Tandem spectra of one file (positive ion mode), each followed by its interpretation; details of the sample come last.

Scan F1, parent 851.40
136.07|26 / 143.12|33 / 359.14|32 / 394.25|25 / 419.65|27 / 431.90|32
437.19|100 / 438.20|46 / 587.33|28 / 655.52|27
Ion formula probably C48H60NaO12+. Another ion of the same compound would help confirm this. It comes off at 5.5 min.

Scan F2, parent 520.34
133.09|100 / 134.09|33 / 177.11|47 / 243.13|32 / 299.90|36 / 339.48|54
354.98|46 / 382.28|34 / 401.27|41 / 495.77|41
Ion formula probably C22H50NO12+. This scan alone may not settle the call. It comes off at 3.3 min.

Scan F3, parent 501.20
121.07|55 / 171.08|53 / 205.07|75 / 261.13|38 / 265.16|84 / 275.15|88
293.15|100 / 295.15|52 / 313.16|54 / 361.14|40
[M+H]+ of C25H31F3O5S, probably Fluticasone propionate, CCC(=O)OC1(C(=O)SCF)C(C)CC2C3CC(F)C4=CC(=O)C=CC4(C)C3(F)C(O)CC21C. This scan alone may not settle the call. It comes off at 6.1 min.
Candidates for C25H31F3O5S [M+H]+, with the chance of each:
  Fluticasone propionate, CCC(=O)OC1(C(=O)SCF)C(C)CC2C3CC(F)C4=CC(=O)C=CC4(C)C3(F)C(O)CC21C (80%)
  not listed (20%)

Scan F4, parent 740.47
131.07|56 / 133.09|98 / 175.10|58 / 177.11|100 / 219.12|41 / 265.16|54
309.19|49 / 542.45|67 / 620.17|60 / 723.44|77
Ion formula probably C32H70NO17+. This scan alone may not settle the call. It comes off at 3.6 min.

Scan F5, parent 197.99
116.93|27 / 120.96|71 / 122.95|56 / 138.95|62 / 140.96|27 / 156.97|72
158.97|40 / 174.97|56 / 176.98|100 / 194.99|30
Reads as inorganic or metal-containing ion. This scan alone may not settle the call. It comes off at 5.5 min.

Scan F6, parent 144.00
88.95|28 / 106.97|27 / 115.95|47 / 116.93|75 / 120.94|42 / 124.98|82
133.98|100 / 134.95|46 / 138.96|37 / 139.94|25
Reads as inorganic or metal-containing ion. This scan alone may not settle the call. It comes off at 1.0 min.

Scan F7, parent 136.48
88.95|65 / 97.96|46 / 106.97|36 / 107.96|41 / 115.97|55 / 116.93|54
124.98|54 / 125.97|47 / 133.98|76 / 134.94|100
Reads as inorganic or metal-containing ion. This scan alone may not settle the call. It comes off at 1.4 min.

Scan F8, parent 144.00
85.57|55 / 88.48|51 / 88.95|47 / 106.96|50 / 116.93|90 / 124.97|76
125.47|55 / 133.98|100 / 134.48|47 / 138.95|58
Reads as inorganic or metal-containing ion. This scan alone may not settle the call. It comes off at 1.6 min.

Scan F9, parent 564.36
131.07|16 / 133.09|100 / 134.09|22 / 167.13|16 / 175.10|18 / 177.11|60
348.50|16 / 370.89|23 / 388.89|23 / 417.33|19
Ion formula C24H54NO13+; adduct and structure open. This scan alone may not settle the call. It comes off at 3.3 min.

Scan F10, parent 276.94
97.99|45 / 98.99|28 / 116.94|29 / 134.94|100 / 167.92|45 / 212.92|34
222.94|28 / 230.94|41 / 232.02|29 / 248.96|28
Ion formula probably C6H7NaO5PS2+. This scan alone may not settle the call. It comes off at 2.2 min.

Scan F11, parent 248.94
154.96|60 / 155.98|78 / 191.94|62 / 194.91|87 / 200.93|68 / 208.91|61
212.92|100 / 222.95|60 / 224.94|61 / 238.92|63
Ion formula probably C5H7NaO4PS2+. Another ion of the same compound would help confirm this. It comes off at 1.5 min.

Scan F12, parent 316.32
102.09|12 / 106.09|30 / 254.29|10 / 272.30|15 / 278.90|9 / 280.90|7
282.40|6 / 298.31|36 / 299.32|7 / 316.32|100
Ion formula probably C19H42NO2+. This scan alone may not settle the call. It comes off at 5.9 min.

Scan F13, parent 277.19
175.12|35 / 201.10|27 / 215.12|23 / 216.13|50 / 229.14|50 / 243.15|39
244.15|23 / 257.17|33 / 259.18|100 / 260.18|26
Ion formula probably C16H25N2O2+. This scan alone may not settle the call. It comes off at 3.6 min.

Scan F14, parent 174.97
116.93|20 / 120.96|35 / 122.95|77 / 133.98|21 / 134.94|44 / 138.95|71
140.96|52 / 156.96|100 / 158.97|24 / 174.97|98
Ion formula probably C2H7O5S2+. This scan alone may not settle the call. It comes off at 1.7 min.

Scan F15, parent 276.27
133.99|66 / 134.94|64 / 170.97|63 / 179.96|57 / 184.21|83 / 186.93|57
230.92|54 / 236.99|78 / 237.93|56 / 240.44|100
Ion formula probably C19H34N+. This scan alone may not settle the call. It comes off at 5.5 min.

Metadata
Species: Homo sapiens
Mass spectrometer: maXis
Preparation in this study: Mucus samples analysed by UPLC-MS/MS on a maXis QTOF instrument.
Run details: material: sinus mucus
Project: CF sinusitis samples
